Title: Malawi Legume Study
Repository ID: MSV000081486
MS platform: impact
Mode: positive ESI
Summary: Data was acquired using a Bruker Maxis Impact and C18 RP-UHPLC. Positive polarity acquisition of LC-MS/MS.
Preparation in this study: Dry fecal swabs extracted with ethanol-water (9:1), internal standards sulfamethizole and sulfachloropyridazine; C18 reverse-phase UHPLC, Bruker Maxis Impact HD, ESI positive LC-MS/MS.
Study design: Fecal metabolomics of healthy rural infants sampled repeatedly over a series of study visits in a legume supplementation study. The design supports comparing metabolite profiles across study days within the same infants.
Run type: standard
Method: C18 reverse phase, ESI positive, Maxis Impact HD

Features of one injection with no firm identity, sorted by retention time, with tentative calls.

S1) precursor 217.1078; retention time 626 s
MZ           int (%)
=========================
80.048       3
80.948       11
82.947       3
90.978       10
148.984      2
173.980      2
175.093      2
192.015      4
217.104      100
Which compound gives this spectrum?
Likely inorganic or metal-containing ion. This scan alone may not settle the call.

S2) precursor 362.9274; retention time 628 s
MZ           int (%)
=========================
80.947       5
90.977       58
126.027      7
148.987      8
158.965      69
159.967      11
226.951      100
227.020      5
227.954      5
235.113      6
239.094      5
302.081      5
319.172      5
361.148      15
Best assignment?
Likely inorganic or metal-containing ion.

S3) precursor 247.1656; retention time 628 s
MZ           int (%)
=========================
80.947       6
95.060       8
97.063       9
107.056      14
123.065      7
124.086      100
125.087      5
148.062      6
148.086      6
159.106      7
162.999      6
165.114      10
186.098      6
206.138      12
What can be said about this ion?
The ion is C12H19N6+. This scan alone may not settle the call.
